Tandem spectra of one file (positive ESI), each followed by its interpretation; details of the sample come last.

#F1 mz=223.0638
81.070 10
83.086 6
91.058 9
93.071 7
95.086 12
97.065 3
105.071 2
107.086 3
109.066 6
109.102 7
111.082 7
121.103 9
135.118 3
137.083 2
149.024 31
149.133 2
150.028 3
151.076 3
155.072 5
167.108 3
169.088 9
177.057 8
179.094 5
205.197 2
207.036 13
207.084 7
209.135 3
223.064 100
Mass differences fit CH2O2 to 177.057. Fragments with one fitting formula: 111.082 C7H11O+, 107.086 C8H11+, 93.071 C7H9+, 83.086 C6H11+. Retention time: 0.1 min.

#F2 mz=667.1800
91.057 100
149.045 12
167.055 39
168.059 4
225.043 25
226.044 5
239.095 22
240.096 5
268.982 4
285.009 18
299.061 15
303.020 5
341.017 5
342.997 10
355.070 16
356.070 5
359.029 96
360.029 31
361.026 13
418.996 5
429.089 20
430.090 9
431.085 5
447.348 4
Reads as siloxane background ion. Estimated probability 0.95. Retention time: 0.1 min.

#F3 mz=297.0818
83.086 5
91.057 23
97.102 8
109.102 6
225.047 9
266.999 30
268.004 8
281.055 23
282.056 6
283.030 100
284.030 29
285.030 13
Fragments with one fitting formula: 109.102 C8H13+, 97.102 C7H13+, 83.086 C6H11+. Retention time: 0.1 min.

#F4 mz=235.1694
81.071 6 C6H9+
83.086 2 C6H11+
88.022 2
95.086 10 C7H11+
97.102 1 C7H13+
105.071 3 C8H9+
107.087 7 C8H11+
109.102 6 C8H13+
117.071 2 C9H9+
119.087 2 C9H11+
121.102 6 C9H13+
123.118 2 C9H15+
133.102 2 C10H13+
135.082 2 C9H11O+
137.098 5
149.134 3 C11H17+ (C4H6O2 lost)
161.133 2 C12H17+ (C3H6O2 lost)
175.151 2
177.092 1 C11H13O2+ (C4H10 lost)
177.130 6
179.107 25 C11H15O2+ (C4H8 lost)
180.113 2
191.146 2
209.157 7
217.198 3
219.141 5
221.100 5
235.169 100 C15H23O2+ (precursor)
Ion formula probably C15H23O2+. Estimated probability 0.86. Retention time: 0.1 min.

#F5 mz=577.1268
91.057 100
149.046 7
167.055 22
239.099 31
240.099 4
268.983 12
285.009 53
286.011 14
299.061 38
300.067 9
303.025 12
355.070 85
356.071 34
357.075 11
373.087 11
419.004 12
Reads as siloxane background ion. Estimated probability 0.95. Retention time: 0.1 min.

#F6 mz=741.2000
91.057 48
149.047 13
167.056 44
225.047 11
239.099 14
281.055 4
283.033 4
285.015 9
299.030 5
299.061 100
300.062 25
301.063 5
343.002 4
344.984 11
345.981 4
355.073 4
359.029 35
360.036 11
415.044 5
Reads as siloxane background ion. Estimated probability 0.95. Retention time: 0.1 min.

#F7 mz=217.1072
83.050 14 C5H7O+
89.061 15 C4H9O2+
101.061 14 C5H9O2+
111.044 62 C6H7O2+
123.080 5 C8H11O+ (C2H6O4 lost)
129.055 30 C6H9O3+ (C4H8O2 lost)
129.071 12
155.070 97 C8H11O3+ (C2H6O2 lost)
156.075 10
161.085 5
173.081 100 C8H13O4+ (C2H4O lost)
174.087 12
176.108 17
199.098 6 C10H15O4+ (H2O lost)
203.147 20
217.107 85 C10H17O5+ (precursor)
Tentatively Lactone G (AA-DEG), O=C1CCCCC(=O)OCCOCCO1 (C10H16O5, [M+H]+). Estimated probability 0.60. Retention time: 0.1 min.
Candidates for C10H16O5 [M+H]+, with the chance of each: 60% Lactone G (AA-DEG), O=C1CCCCC(=O)OCCOCCO1 | 40% not listed

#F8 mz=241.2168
79.055 8 C6H7+
81.070 55 C6H9+
83.086 100 C6H11+
85.066 21 C5H9O+
85.101 39 C6H13+
93.070 14 C7H9+
95.086 65 C7H11+
97.066 29 C6H9O+
97.101 79 C7H13+
107.087 29 C8H11+
109.101 61 C8H13+
111.082 21 C7H11O+
111.118 27 C8H15+
121.103 37 C9H13+
123.118 13 C9H15+
135.118 32
149.134 13
161.082 44
163.149 9 C12H19+ (C3H10O2 lost)
179.095 25
181.124 11
202.109 67
205.198 24
220.120 59
223.172 19
223.209 11
225.045 22
241.220 26
Ion formula probably C15H29O2+. Estimated probability 0.63. Retention time: 0.1 min.

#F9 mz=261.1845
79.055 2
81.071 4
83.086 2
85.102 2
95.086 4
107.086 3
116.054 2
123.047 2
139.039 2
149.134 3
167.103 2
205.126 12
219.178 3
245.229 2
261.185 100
Fragments with one fitting formula: 149.134 C11H17+, 107.086 C8H11+, 95.086 C7H11+, 85.102 C6H13+, 83.086 C6H11+, 81.071 C6H9+, 79.055 C6H7+. Retention time: 0.1 min.

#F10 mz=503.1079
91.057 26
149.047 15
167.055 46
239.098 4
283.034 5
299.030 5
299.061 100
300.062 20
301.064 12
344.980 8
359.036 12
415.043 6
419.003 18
Reads as siloxane background ion. Estimated probability 0.95. Retention time: 0.1 min.

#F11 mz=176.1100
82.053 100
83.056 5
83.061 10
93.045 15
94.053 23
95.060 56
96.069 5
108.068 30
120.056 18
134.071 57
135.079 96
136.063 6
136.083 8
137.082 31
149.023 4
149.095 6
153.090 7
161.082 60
Likely formula C11H13NO ([M+H]+, ion C11H14NO+). Retention time: 0.1 min.

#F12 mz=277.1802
83.086 6 C6H11+
149.023 100 C8H5O3+
161.098 13
196.019 13
203.107 11 C13H15O2+ (C4H10O lost)
221.118 18 C13H17O3+ (C4H8 lost)
235.170 10 C15H23O2+ (C2H2O lost)
277.180 21 C17H25O3+ (precursor)
Likely formula C17H24O3 ([M+H]+, ion C17H25O3+). Estimated probability 0.81. Retention time: 0.1 min.

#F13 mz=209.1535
79.055 4 C6H7+
81.071 11 C6H9+
83.087 7 C6H11+
91.055 2 C7H7+
93.071 5 C7H9+
95.050 2 C6H7O+
95.086 15 C7H11+
97.066 2 C6H9O+
97.102 2 C7H13+
99.045 2 C5H7O2+
105.034 20 C7H5O+
107.087 7 C8H11+
109.066 2 C7H9O+
109.101 11 C8H13+
119.087 2 C9H11+ (C4H10O2 lost)
121.102 5 C9H13+ (C4H8O2 lost)
123.082 2 C8H11O+ (C5H10O lost)
127.077 2 C7H11O2+ (C6H10 lost)
133.102 2 C10H13+ (C3H8O2 lost)
135.080 8 C9H11O+ (C4H10O lost)
135.118 2 C10H15+ (C3H6O2 lost)
149.098 4
149.134 2
153.091 20 C9H13O2+ (C4H8 lost)
155.109 3
165.091 7 C10H13O2+ (C3H8 lost)
195.119 2
209.154 100 C13H21O2+ (precursor)
Ion formula probably C13H21O2+. Estimated probability 0.88. Retention time: 0.2 min.

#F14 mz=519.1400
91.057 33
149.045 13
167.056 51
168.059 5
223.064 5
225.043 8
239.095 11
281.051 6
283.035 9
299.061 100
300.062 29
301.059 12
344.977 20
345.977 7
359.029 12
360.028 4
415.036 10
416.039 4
Reads as siloxane background ion. Estimated probability 0.95. Retention time: 0.2 min.

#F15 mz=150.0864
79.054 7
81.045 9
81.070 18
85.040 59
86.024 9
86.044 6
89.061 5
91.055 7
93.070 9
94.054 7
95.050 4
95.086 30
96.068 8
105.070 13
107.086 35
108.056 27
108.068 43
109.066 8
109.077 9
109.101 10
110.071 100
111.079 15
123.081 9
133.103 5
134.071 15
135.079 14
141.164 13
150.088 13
Not annotated. Retention time: 0.3 min.

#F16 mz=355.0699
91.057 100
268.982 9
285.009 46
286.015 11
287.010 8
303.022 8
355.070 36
Reads as siloxane background ion. Estimated probability 0.95. Retention time: 0.3 min.

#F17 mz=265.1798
81.066 3
81.071 12 C6H9+
83.086 4 C6H11+
85.102 2 C6H13+
93.071 3 C7H9+
95.086 13 C7H11+
97.102 4 C7H13+
98.985 7
107.087 3 C8H11+
109.102 5 C8H13+
119.087 2
121.102 8 C9H13+
123.118 2 C9H15+
135.082 2
135.118 3 C10H15+
140.991 2
149.097 3 C10H13O+
153.056 3 C8H9O3+
163.113 2 C11H15O+
177.091 29 C11H13O2+ (C5H12O lost)
178.096 4
191.108 3 C12H15O2+ (C4H10O lost)
209.117 15 C12H17O3+ (C4H8 lost)
225.045 4
226.047 8
247.172 2 C16H23O2+ (H2O lost)
247.245 2
265.180 100 C16H25O3+ (precursor)
Ion formula probably C16H25O3+. Estimated probability 0.88. Retention time: 0.3 min.

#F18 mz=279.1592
95.086 5 C7H11+
149.023 100 C8H5O3+
150.027 10
Likely formula C16H22O4 ([M+H]+, ion C16H23O4+). Likely class: Benzene and substituted derivatives. Estimated probability 0.97. Retention time: 0.3 min.
Candidates for C16H22O4 [M+H]+, with the chance of each: 30% Dibutyl phthalate, CCCCOC(=O)c1ccccc1C(=O)OCCCC | 8% Diisobutyl phthalate, CC(C)COC(=O)c1ccccc1C(=O)OCC(C)C | 62% not listed

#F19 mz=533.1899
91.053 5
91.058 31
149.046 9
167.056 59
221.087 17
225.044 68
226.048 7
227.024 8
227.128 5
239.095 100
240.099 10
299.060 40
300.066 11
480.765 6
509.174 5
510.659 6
Reads as siloxane background ion. Estimated probability 0.95. Retention time: 0.3 min.

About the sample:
Instrument: Q Exactive
Run type: blank
Title: hair follicles propimycin detection
